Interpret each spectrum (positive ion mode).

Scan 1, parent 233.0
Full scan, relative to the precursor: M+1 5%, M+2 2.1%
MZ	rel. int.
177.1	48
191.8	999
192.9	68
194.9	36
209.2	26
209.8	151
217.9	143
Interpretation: Reads as inorganic or metal-containing ion. A better scan would help confirm this. Estimated probability 0.78. RT 9.1 min. CE 35.

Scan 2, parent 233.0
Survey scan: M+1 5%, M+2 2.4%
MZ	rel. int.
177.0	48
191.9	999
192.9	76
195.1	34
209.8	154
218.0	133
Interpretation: Reads as inorganic or metal-containing ion. A better scan would help confirm this. Estimated probability 0.78. RT 9.5 min. CE 35.

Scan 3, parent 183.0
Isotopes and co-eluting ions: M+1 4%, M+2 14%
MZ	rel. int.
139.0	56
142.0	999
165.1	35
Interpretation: Reads as inorganic or metal-containing ion. A better scan would help confirm this. Estimated probability 0.78. RT 9.6 min. CE 35.

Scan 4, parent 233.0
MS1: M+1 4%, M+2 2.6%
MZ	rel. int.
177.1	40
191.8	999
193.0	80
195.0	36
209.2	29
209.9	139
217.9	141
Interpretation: Reads as inorganic or metal-containing ion. A better scan would help confirm this. Estimated probability 0.78. RT 9.4 min. CE 35.

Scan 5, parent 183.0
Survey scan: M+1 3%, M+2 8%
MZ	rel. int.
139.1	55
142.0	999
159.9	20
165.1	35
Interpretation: Reads as inorganic or metal-containing ion. A better scan would help confirm this. Estimated probability 0.78. RT 9.5 min. CE 35.

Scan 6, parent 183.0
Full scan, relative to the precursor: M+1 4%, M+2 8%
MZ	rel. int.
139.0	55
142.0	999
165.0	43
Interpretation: Reads as inorganic or metal-containing ion. A better scan would help confirm this. Estimated probability 0.78. RT 9.5 min. CE 35.

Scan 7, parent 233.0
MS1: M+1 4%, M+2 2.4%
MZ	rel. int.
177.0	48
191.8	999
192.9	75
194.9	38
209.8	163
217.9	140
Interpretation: Reads as inorganic or metal-containing ion. A better scan would help confirm this. Estimated probability 0.78. RT 9.2 min. CE 35.

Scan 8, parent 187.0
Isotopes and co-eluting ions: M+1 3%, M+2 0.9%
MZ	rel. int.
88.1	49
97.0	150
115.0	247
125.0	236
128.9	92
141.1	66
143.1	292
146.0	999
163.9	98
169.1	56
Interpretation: Reads as inorganic or metal-containing ion. A better scan would help confirm this. Estimated probability 0.78. RT 9.6 min. CE 35.

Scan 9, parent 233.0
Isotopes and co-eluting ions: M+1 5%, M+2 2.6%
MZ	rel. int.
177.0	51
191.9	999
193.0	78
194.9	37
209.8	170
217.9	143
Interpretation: Reads as inorganic or metal-containing ion. A better scan would help confirm this. Estimated probability 0.78. RT 9.3 min. CE 35.

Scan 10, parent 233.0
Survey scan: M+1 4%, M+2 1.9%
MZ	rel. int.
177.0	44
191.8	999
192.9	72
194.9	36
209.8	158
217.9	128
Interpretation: Reads as inorganic or metal-containing ion. A better scan would help confirm this. Estimated probability 0.78. RT 9.4 min. CE 35.

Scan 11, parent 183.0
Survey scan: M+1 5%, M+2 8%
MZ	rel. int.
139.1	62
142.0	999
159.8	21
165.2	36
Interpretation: Reads as inorganic or metal-containing ion. A better scan would help confirm this. Estimated probability 0.78. RT 9.6 min. CE 35.

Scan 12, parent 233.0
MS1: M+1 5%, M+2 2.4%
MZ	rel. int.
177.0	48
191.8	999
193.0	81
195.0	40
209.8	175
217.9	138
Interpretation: Reads as inorganic or metal-containing ion. A better scan would help confirm this. Estimated probability 0.78. RT 9.4 min. CE 35.

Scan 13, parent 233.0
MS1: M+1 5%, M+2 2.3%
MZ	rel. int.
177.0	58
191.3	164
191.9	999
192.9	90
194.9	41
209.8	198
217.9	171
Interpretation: Reads as inorganic or metal-containing ion. A better scan would help confirm this. Estimated probability 0.78. RT 9.6 min. CE 35.

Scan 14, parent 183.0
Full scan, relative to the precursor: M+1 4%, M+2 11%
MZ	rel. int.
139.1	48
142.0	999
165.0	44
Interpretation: Reads as inorganic or metal-containing ion. A better scan would help confirm this. Estimated probability 0.78. RT 9.6 min. CE 35.

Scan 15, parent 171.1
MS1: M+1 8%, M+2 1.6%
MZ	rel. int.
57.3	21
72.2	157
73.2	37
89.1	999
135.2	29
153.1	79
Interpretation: Best ion formula, uncertain: C9H19N2O+. The call may need more than this one scan. RT 9.5 min. CE 35.

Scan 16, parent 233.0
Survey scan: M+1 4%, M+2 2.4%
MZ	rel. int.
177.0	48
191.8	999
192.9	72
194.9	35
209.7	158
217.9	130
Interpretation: Reads as inorganic or metal-containing ion. A better scan would help confirm this. Estimated probability 0.78. RT 9.3 min. CE 35.

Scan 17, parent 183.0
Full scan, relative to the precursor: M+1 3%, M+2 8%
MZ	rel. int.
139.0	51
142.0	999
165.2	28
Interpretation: Reads as inorganic or metal-containing ion. A better scan would help confirm this. Estimated probability 0.78. RT 9.4 min. CE 35.

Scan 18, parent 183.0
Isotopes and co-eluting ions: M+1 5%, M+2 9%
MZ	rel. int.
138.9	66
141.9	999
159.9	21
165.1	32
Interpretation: Reads as inorganic or metal-containing ion. A better scan would help confirm this. Estimated probability 0.78. RT 9.2 min. CE 35.

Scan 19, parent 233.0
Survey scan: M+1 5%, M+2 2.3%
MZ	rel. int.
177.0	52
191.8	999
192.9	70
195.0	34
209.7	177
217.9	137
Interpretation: Reads as inorganic or metal-containing ion. A better scan would help confirm this. Estimated probability 0.78. RT 9.6 min. CE 35.

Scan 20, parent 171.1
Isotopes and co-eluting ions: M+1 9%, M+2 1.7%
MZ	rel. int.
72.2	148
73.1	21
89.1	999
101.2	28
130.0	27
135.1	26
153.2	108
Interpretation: Best ion formula, uncertain: C9H19N2O+. The call may need more than this one scan. RT 9.6 min. CE 35.

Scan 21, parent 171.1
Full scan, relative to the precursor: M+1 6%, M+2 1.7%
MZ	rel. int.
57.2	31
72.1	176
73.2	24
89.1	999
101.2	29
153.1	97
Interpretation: Best ion formula, uncertain: C9H19N2O+. The call may need more than this one scan. RT 9.5 min. CE 35.

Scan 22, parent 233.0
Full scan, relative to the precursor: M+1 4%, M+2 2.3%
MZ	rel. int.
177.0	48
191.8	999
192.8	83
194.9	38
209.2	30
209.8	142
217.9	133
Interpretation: Reads as inorganic or metal-containing ion. A better scan would help confirm this. Estimated probability 0.78. RT 9.5 min. CE 35.

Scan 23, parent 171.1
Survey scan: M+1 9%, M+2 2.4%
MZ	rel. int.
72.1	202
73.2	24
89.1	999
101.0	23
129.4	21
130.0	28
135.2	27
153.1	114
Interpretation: Best ion formula, uncertain: C9H19N2O+. The call may need more than this one scan. RT 9.4 min. CE 35.

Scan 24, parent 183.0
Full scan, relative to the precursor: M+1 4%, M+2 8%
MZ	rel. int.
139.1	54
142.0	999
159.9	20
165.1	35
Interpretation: Reads as inorganic or metal-containing ion. A better scan would help confirm this. Estimated probability 0.78. RT 9.4 min. CE 35.

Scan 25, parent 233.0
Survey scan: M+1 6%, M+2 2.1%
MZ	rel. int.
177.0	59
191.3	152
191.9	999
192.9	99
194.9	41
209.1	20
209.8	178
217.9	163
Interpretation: Reads as inorganic or metal-containing ion. A better scan would help confirm this. Estimated probability 0.78. RT 9.2 min. CE 35.

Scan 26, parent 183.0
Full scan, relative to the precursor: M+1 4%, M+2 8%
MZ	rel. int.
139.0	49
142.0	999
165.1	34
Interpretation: Reads as inorganic or metal-containing ion. A better scan would help confirm this. Estimated probability 0.78. RT 9.3 min. CE 35.

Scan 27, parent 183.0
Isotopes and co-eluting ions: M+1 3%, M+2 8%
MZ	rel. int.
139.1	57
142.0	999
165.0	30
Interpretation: Reads as inorganic or metal-containing ion. A better scan would help confirm this. Estimated probability 0.78. RT 9.3 min. CE 35.

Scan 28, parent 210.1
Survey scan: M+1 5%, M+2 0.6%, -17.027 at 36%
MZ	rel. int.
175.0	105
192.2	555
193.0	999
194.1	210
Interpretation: Best ion formula, uncertain: C6H12NO7+. The call may need more than this one scan. RT 9.3 min. CE 35.

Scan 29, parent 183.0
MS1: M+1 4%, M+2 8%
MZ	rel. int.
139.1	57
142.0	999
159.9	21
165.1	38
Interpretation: Reads as inorganic or metal-containing ion. A better scan would help confirm this. Estimated probability 0.78. RT 9.2 min. CE 35.

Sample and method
Listed for the study as a whole: Physcomitrium patens, blank sample
Instrument: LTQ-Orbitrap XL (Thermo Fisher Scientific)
Run details: strain: Gransden; organism: Physcomitrium patens; tissue: gametophore
Title: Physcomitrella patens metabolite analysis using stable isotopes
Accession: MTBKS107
